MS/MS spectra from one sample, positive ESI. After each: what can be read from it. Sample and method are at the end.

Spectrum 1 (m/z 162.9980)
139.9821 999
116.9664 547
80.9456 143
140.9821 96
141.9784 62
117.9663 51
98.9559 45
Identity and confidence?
Reads as inorganic or metal-containing ion. (p = 0.80). RT 43 s.

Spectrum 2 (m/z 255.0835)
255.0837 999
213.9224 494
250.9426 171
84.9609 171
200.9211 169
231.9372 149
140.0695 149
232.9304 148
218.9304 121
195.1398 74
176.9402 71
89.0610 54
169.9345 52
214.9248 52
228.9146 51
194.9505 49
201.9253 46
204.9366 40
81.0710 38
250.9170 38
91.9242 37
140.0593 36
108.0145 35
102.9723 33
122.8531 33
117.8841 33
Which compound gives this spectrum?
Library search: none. No formula scored well. Small ions: 89.0610 C4H9O2+, 81.0710 C6H9+. RT 54 s.

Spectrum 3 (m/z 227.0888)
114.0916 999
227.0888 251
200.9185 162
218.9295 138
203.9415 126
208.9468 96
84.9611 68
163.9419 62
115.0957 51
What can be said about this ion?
Ion formula probably C10H12N4NaO+. This ion alone may not settle the call. RT 63 s.

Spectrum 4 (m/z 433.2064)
155.0702 999 C8H11O3+
433.2065 356 C20H33O10+ precursor
173.0807 224 C8H13O4+
217.1069 140 C10H17O5+
111.0443 136 C6H7O2+
156.0735 89
389.1806 80 C18H29O9+ (C2H4O lost)
83.0497 66 C5H7O+
129.0548 49 C6H9O3+
127.0753 42 C7H11O2+
Best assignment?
Tentatively 1,4,7,14,17,20-hexaoxacyclohexacosane-8,13,21,26-tetrone, O=C1CCCCC(=O)OCCOCCOC(=O)CCCCC(=O)OCCOCCO1 (C20H32O10, [M+H]+). Class: Carboxylic acids and derivatives. (p = 0.67). RT 51 s.
Structure candidates for C20H32O10 [M+H]+, most likely first: 1,4,7,14,17,20-hexaoxacyclohexacosane-8,13,21,26-tetrone, O=C1CCCCC(=O)OCCOCCOC(=O)CCCCC(=O)OCCOCCO1 67% | not listed 33%

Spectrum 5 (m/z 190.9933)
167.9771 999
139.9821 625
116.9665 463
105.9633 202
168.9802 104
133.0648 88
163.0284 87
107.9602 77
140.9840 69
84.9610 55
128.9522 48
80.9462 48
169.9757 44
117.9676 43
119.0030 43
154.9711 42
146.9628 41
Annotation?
Reads as inorganic or metal-containing ion. (p = 0.80). RT 45 s.

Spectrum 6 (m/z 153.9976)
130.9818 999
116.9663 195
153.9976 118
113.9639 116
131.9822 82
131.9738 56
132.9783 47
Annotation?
Reads as inorganic or metal-containing ion. (p = 0.80). RT 56 s.

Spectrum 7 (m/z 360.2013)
360.2014 999 C17H30NO7+ precursor
260.1125 838 C11H18NO6+
220.0849 256
203.0547 215 C8H11O6+
261.1201 134
102.0926 91 C5H12NO+
84.0818 37 C5H10N+
Which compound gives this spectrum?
Ion formula probably C17H30NO7+. A better scan would help confirm this. (p = 0.83). RT 55 s.

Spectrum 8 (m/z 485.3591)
184.1695 999 C11H22NO+
485.3582 414 C26H49N2O6+ precursor
84.0819 66 C5H10N+
185.1753 66
227.1411 43 C11H19N2O3+
260.1072 42
Which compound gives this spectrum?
Ion formula probably C26H49N2O6+. (p = 0.50). RT 44 s.
Structure candidates for C26H48N2O6 [M+H]+, most likely first: CC1(C)CC(O)CC(C)(C)N1CCOC(=O)CCC(=O)OCCN1C(C)(C)CC(O)CC1(C)C (in silico) 16% | not listed 84%

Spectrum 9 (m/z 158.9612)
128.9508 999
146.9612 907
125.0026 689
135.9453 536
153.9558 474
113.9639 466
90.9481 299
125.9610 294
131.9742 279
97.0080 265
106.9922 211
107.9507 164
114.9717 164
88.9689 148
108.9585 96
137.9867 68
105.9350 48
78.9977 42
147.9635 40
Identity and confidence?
Reads as inorganic or metal-containing ion. (p = 0.80). RT 57 s.

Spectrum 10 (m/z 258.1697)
258.1698 999 C13H24NO4+ precursor
123.1170 249 C9H15+
234.9556 96
81.0706 61 C6H9+
155.0705 60 C8H11O3+
84.0823 42
140.1452 33
124.1218 29
87.0455 27
215.0932 15
236.9524 11
95.0868 11 C7H11+
84.9608 10
Best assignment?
Ion formula probably C13H24NO4+. (p = 0.53). RT 62 s.

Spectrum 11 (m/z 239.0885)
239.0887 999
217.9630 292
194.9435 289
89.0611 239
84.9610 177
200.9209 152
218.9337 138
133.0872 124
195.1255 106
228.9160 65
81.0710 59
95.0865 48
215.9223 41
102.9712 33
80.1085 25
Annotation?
Ion formula C10H16NaO5+; adduct and structure open. This ion alone may not settle the call. RT 43 s.

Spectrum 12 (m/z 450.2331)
433.2066 999 C20H33O10+ (NH3 lost)
155.0702 945 C8H11O3+
173.0809 242 C8H13O4+
434.2089 241
217.1071 195 C10H17O5+
111.0457 89
156.0754 88
389.1847 45 C18H29O9+ (C2H7NO lost)
Annotation?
[M+NH4]+ of C20H32O10, probably 1,4,7,14,17,20-hexaoxacyclohexacosane-8,13,21,26-tetrone, O=C1CCCCC(=O)OCCOCCOC(=O)CCCCC(=O)OCCOCCO1. (p = 0.73). RT 47 s.
Structure candidates for C20H32O10 [M+NH4]+, most likely first: 1,4,7,14,17,20-hexaoxacyclohexacosane-8,13,21,26-tetrone, O=C1CCCCC(=O)OCCOCCOC(=O)CCCCC(=O)OCCOCCO1 73% | not listed 27%

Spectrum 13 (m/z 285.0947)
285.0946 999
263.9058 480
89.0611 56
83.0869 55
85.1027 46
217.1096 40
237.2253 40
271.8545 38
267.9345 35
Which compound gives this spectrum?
Ion formula probably C11H18NaO7+. This ion alone may not settle the call. RT 62 s.

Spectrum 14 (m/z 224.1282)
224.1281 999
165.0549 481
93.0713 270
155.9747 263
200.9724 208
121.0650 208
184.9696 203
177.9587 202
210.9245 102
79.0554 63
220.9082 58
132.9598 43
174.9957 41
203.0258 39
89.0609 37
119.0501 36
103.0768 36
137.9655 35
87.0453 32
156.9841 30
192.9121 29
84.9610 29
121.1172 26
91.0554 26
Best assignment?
Ion formula probably C12H18NO3+. RT 53 s.

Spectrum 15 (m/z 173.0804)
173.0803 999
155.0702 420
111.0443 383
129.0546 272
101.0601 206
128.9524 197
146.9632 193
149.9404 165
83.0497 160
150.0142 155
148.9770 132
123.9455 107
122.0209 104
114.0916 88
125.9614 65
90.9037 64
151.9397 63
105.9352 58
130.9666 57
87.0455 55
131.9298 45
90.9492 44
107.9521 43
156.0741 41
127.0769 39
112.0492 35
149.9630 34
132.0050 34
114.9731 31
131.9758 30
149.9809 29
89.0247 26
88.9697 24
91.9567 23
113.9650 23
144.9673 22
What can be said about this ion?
Ion formula C8H13O4+; adduct and structure open. RT 57 s.

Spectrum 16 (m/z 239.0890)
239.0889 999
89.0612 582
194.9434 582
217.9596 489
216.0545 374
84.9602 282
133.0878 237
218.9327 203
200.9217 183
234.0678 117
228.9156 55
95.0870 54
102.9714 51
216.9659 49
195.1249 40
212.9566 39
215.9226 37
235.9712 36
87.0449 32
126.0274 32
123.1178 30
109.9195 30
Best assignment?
Ion formula probably C10H16NaO5+. This ion alone may not settle the call. Some main peaks are unassigned, so the spectrum may be mixed. RT 65 s.

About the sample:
Sample origin: Homo sapiens
Acquired on: Q Exactive
Preparation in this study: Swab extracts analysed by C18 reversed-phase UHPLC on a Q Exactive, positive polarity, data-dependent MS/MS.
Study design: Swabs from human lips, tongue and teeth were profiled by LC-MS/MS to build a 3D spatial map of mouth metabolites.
Material: mouth swab
Method: C18 RP-UHPLC, Q Exactive, positive mode
Project: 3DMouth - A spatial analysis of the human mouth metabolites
